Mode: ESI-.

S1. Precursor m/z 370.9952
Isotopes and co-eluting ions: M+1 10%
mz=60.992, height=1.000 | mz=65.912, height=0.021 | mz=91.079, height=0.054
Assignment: Formula candidates: C10H13O11P2- (score 0.54, explains 77%). The first would be C10H14O11P2 as [M-H]-. It comes off at 1104 s. CE 35.

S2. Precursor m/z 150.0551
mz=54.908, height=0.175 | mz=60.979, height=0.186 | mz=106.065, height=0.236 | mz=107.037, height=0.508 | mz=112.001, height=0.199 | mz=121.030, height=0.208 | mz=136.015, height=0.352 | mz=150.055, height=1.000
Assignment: [M-H]- of C8H9NO2; best candidate, uncertain: Acetaminophen, CC(=O)Nc1ccc(O)cc1. It comes off at 1107 s. CE 35.

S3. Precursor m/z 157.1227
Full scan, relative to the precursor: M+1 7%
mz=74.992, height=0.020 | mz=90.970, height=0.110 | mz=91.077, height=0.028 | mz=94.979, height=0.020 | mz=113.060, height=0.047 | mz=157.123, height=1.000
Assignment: Tentative composition C9H17O2-. It comes off at 1109 s. CE 35.

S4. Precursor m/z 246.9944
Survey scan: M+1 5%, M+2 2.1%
mz=60.992, height=1.000, label=CHO3-
Assignment: Tentative composition C10H9Cl2O3-. It comes off at 1110 s. CE 35.
Structure candidates for C10H10Cl2O3 [M-H]-, most likely first: 4-(2,4-Dichlorophenoxy)butanoic acid, O=C(O)CCCOc1ccc(Cl)cc1Cl 30% | none of these 70%

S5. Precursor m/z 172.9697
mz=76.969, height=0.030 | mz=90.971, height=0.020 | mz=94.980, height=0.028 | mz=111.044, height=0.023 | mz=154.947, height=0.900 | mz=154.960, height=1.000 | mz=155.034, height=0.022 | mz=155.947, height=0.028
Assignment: Reads as inorganic or metal-containing ion. The spectrum may be mixed. It comes off at 1114 s. CE 35.

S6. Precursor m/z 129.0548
mz=57.034, height=0.178, label=C3H5O- | mz=58.993, height=0.361 | mz=59.013, height=0.303, label=C2H3O2- | mz=67.921, height=0.130 | mz=68.995, height=0.427 | mz=83.049, height=0.167, label=C5H7O- | mz=85.028, height=0.762, label=C4H5O2- | mz=85.065, height=0.452, label=C5H9O- | mz=91.079, height=0.143 | mz=111.044, height=0.593, label=C6H7O2- | mz=129.055, height=1.000, label=precursor
Assignment: Tentative composition C6H9O3-. The spectrum may be mixed. It comes off at 1114 s. CE 35.

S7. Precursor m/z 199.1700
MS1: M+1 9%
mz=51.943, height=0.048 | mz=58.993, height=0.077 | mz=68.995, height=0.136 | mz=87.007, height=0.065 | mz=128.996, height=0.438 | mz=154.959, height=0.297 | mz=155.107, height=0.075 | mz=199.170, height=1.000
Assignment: Ion formula C12H23O2-; adduct and structure open. It comes off at 1115 s. CE 35.

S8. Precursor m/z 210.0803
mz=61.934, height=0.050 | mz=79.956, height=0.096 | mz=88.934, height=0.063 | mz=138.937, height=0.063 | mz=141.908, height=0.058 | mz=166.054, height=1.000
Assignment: Formula candidates: C7H16NO4S- (score 0.42, explains 58%). It comes off at 1117 s. CE 35.

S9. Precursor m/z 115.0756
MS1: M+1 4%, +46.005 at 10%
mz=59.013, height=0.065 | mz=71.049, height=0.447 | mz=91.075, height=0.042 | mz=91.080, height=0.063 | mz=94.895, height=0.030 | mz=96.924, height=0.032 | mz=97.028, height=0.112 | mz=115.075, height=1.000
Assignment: Formula candidates: C6H11O2- (score 0.50, explains 45%). The first would be C6H12O2 as [M-H]-. Under C6H11O2-: main product ions: 71.049 C4H7O-, 59.013 C2H3O2-. Precursor loses C4H8 to 59.013. It comes off at 1119 s. CE 35.

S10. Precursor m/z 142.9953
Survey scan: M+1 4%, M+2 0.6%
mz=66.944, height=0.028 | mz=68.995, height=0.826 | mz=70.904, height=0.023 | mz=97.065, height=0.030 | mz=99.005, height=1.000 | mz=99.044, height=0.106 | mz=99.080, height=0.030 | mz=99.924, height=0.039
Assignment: Precursor loses CO2 to 99.005, C2H2O3 to 68.995. It comes off at 1120 s. CE 35.

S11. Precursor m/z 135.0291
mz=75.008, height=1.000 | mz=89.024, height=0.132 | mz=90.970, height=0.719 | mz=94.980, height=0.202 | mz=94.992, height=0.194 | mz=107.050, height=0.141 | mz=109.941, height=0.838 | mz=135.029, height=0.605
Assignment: Precursor loses C2H4O2 to 75.008. Fragments with one fitting formula: 89.024 C3H5O3-, 75.008 C2H3O3-. The spectrum may be mixed. It comes off at 1125 s. CE 35.

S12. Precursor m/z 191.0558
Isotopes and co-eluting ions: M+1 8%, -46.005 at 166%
mz=56.995, height=0.071 | mz=73.029, height=0.103, label=C3H5O2- | mz=85.029, height=0.147, label=C4H5O2- | mz=87.008, height=0.222, label=C3H3O3- | mz=91.027, height=0.099 | mz=91.078, height=0.207, label=C4H11O2- | mz=111.008, height=0.315, label=C5H3O3- | mz=111.045, height=0.185, label=C6H7O2- | mz=129.056, height=0.294, label=C6H9O3- | mz=155.035, height=0.295, label=C7H7O4- | mz=173.045, height=1.000, label=C7H9O5-
Assignment: Tentative composition C7H11O6-. It comes off at 1127 s. CE 35.

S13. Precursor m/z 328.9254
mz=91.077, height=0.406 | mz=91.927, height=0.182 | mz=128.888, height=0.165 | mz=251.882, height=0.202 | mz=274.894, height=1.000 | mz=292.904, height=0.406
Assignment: Reads as inorganic or metal-containing ion. It comes off at 1127 s. CE 35.

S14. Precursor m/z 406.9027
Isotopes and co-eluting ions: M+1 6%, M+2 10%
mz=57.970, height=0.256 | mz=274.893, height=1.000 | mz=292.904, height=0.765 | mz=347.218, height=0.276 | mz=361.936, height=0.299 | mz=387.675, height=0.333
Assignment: Reads as inorganic or metal-containing ion. It comes off at 1129 s. CE 35.

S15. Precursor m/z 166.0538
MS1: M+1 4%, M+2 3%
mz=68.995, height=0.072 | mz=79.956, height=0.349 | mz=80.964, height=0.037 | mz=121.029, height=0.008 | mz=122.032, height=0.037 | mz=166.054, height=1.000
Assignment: Formula candidates: C5H12NO3S- (score 0.55, explains 59%). The first would be C5H13NO3S as [M-H]-. It comes off at 1131 s. CE 35.

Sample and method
Organism: Mus musculus
Mass spectrometer: Thermo Q Exactive Orbitrap
Preparation in this study: Cells rinsed in ice-cold ammonium acetate, extracted with 80% methanol, dried, resuspended in water/acetonitrile; ZIC-pHILIC HILIC column, Q-Exactive, polarity switching, MS1 resolution 70,000.
Run details: treatment: IL-2 and IL-15 stimulation; material: primary NK cells from spleen
Data set: Primary human and mouse NK cell metabolomics
Accession: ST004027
